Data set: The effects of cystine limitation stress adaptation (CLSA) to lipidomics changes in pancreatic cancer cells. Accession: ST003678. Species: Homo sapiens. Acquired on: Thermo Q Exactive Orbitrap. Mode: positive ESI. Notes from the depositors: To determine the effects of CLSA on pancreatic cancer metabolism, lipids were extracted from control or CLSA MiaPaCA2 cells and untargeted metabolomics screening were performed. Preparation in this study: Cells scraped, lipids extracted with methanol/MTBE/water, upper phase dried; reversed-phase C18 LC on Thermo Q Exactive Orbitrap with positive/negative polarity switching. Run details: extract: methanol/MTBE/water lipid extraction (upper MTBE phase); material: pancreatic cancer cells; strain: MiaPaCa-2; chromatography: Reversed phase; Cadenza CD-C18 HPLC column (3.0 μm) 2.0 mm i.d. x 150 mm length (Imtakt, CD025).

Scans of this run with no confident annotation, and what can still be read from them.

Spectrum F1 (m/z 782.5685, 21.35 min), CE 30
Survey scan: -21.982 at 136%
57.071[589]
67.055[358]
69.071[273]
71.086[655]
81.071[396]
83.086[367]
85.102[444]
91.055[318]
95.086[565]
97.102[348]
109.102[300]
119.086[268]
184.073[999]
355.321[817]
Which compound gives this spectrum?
Ion formula probably C44H81NO8P+. Class: Glycerophospholipids.
Peak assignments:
m/z 355.321 C22H43O3+
m/z 184.073 C5H15NO4P+
m/z 119.086 C9H11+
m/z 109.102 C8H13+
m/z 97.102 C7H13+
m/z 95.086 C7H11+
m/z 91.055 C7H7+
m/z 85.102 C6H13+
m/z 83.086 C6H11+
m/z 81.071 C6H9+
m/z 71.086 C5H11+
m/z 69.071 C5H9+
m/z 67.055 C5H7+
m/z 57.071 C4H9+

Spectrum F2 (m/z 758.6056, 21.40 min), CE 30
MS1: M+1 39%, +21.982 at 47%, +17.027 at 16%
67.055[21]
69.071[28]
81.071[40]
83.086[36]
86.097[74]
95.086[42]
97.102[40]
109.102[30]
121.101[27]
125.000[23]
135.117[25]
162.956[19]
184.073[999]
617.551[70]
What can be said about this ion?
Ion formula probably C43H85NO7P+. Class: Glycerophospholipids.
Peak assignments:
m/z 617.551 C40H73O4+
m/z 184.073 C5H15NO4P+
m/z 97.102 C7H13+
m/z 95.086 C7H11+
m/z 86.097 C5H12N+

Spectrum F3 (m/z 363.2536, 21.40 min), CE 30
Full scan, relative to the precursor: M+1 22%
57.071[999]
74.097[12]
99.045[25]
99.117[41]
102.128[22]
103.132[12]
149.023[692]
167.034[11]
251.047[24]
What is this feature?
Ion formula probably C22H35O4+. The call may need more than this one scan.
Peak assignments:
m/z 149.023 C8H5O3+
m/z 99.117 C7H15+
m/z 57.071 C4H9+
Possible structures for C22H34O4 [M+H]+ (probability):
Diisoheptyl phthalate, CC(C)CCCCOC(=O)c1ccccc1C(=O)OCCCCC(C)C 18%
Diheptyl phthalate, CCCCCCCOC(=O)c1ccccc1C(=O)OCCCCCCC 10%
none of these 72%

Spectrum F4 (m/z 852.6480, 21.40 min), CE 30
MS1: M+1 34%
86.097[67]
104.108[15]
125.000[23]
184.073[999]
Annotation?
Ion formula probably C49H91NO8P+.
Peak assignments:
m/z 184.073 C5H15NO4P+
m/z 86.097 C5H12N+

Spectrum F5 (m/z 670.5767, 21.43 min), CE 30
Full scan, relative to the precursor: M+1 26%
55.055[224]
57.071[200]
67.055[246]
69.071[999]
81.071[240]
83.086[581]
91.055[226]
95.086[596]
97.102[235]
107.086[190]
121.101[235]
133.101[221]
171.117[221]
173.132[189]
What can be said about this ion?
Ion formula probably C43H76NO4+.
Peak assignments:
m/z 173.132 C13H17+
m/z 171.117 C13H15+
m/z 133.101 C10H13+
m/z 121.101 C9H13+
m/z 107.086 C8H11+
m/z 97.102 C7H13+
m/z 95.086 C7H11+
m/z 91.055 C7H7+
m/z 83.086 C6H11+
m/z 81.071 C6H9+
m/z 69.071 C5H9+
m/z 67.055 C5H7+
m/z 57.071 C4H9+
m/z 55.055 C4H7+

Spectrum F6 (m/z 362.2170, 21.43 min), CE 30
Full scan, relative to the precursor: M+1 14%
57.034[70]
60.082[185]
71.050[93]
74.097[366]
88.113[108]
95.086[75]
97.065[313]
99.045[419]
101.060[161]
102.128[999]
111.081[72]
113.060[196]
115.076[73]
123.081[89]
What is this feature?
Ion formula probably C17H32NO7+.
Peak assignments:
m/z 123.081 C8H11O+
m/z 115.076 C6H11O2+
m/z 113.060 C6H9O2+
m/z 111.081 C7H11O+
m/z 101.060 C5H9O2+
m/z 99.045 C5H7O2+
m/z 97.065 C6H9O+
m/z 95.086 C7H11+
m/z 71.050 C4H7O+
m/z 57.034 C3H5O+

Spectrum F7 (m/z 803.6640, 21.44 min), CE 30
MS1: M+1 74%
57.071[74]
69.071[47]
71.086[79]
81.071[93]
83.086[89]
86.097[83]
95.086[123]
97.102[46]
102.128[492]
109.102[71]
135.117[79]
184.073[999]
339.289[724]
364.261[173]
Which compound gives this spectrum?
Ion formula probably C45H92N2O7P+.
Peak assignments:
m/z 364.261 C18H39NO4P+
m/z 339.289 C21H39O3+
m/z 184.073 C5H15NO4P+
m/z 135.117 C10H15+
m/z 109.102 C8H13+
m/z 102.128 C6H16N+
m/z 97.102 C7H13+
m/z 95.086 C7H11+
m/z 86.097 C5H12N+
m/z 83.086 C6H11+
m/z 81.071 C6H9+
m/z 71.086 C5H11+
m/z 69.071 C5H9+
m/z 57.071 C4H9+

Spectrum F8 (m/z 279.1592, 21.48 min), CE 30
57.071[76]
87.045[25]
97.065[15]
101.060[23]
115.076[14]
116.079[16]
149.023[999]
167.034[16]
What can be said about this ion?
C16H23O4+; most likely C16H22O4 as [M+H]+. No structure assigned. Class: Benzene and substituted derivatives.
Peak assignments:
m/z 149.023 C8H5O3+
m/z 57.071 C4H9+
Possible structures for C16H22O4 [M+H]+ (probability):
Dibutyl phthalate, CCCCOC(=O)c1ccccc1C(=O)OCCCC 30%
Diisobutyl phthalate, CC(C)COC(=O)c1ccccc1C(=O)OCC(C)C 11%
none of these 59%

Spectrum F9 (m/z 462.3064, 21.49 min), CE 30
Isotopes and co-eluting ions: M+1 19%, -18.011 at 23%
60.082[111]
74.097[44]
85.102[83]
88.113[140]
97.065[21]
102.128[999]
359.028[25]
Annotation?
By mass alone: 102.128 C6H16N+, 88.113 C5H14N+, 85.102 C6H13+, 60.082 C3H10N+. Formula candidates: C23H44NO8+ (94% of fragment height).

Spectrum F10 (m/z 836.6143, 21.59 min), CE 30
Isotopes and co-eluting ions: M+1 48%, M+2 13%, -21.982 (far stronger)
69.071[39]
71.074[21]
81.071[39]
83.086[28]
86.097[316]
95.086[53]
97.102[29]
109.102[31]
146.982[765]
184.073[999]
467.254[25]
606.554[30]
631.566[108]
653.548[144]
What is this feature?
Ion formula probably C46H88NNaO8P+. Class: Glycerophospholipids.
Peak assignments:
m/z 146.982 C2H5NaO4P+
m/z 95.086 C7H11+
m/z 86.097 C5H12N+

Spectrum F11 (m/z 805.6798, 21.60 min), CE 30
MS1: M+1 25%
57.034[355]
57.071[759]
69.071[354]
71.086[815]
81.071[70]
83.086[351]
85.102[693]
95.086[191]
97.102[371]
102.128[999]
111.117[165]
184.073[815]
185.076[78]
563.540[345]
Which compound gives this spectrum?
By mass alone: 111.117 C8H15+, 102.128 C6H16N+, 97.102 C7H13+, 95.086 C7H11+, 85.102 C6H13+, 83.086 C6H11+, 81.071 C6H9+, 71.086 C5H11+, 69.071 C5H9+, 57.071 C4H9+, 57.034 C3H5O+.

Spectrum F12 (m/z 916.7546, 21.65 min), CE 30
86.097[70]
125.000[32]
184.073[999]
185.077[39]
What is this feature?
Tentatively the lipid PC 44:2 (C52H100NO8P, [M+NH4]+). What was isolated is the M+1 isotope of that ion.

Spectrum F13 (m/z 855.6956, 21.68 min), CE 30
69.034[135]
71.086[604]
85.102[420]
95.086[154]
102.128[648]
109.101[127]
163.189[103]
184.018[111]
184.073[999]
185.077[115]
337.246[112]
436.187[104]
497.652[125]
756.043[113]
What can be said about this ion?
Ion formula probably C49H96N2O7P+.
Peak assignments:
m/z 184.073 C5H15NO4P+
m/z 109.101 C8H13+
m/z 102.128 C6H16N+
m/z 95.086 C7H11+
m/z 85.102 C6H13+
m/z 71.086 C5H11+
m/z 69.034 C4H5O+

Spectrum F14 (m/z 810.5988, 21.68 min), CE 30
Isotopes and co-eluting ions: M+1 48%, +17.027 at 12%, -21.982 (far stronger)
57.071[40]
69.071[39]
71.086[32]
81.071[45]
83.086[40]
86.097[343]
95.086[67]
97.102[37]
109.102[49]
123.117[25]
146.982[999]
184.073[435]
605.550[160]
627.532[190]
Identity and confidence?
Probably PC 36:1, C44H86NO8P, as [M+Na]+. This ion alone may not settle the call.
Peak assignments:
m/z 146.982 C2H5NaO4P+
m/z 109.102 C8H13+
m/z 95.086 C7H11+
m/z 86.097 C5H12N+
m/z 81.071 C6H9+
m/z 57.071 C4H9+

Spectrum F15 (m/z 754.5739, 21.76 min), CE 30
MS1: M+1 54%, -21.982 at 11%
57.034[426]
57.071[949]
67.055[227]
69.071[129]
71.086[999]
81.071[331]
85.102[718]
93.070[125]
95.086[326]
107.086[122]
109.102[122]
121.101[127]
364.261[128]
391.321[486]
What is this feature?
C43H81NO7P+; most likely C43H80NO7P as [M+H]+. No structure assigned. Class: Glycerophospholipids.
Peak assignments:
m/z 391.321 C25H43O3+
m/z 364.261 C18H39NO4P+
m/z 121.101 C9H13+
m/z 109.102 C8H13+
m/z 107.086 C8H11+
m/z 95.086 C7H11+
m/z 93.070 C7H9+
m/z 85.102 C6H13+
m/z 81.071 C6H9+
m/z 71.086 C5H11+
m/z 69.071 C5H9+
m/z 67.055 C5H7+
m/z 57.071 C4H9+
m/z 57.034 C3H5O+
